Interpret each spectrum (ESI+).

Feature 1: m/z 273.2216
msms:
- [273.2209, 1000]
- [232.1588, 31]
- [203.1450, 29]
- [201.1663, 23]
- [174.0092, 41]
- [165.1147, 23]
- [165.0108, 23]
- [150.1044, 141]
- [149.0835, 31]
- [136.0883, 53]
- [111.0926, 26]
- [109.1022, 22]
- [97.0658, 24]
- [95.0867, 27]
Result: Best ion formula, uncertain: C19H29O+. Eluted at 6.4 min.
Ranked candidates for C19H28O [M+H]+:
  CC12CCCC1C1CC=C3C(=O)CCCC3(C)C1CC2 (11%)
  CC12CCCC1C1CCC3=CCC(=O)CC3(C)C1CC2 (4%)
  other (85%)
Peak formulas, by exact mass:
  273.2209 C19H29O+ (precursor)
  150.1044 C10H14O+•
  136.0883 C9H12O+•
  109.1022 C8H13+
  97.0658 C6H9O+
  95.0867 C7H11+

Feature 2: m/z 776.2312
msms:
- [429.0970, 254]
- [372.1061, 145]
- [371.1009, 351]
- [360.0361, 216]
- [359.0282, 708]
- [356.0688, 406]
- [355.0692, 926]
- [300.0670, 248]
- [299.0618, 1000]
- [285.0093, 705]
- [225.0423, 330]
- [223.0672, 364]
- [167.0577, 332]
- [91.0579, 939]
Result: Likely siloxane background ion. Eluted at 6.4 min.

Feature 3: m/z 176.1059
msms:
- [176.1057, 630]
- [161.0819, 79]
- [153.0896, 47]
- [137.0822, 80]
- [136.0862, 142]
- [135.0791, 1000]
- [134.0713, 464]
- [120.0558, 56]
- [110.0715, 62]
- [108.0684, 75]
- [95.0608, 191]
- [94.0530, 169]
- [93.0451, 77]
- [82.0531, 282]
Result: By mass alone: 134.0713 C7H8N3+, 120.0558 C6H6N3+, 110.0715 C5H8N3+. Eluted at 6.4 min.

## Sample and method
Listed for the study as a whole: Homo sapiens, environmental samples
MS platform: Orbitrap (Q-Exactive)
Preparation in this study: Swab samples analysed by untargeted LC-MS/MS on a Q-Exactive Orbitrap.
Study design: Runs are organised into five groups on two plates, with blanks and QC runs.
Sample metadata: material: swab
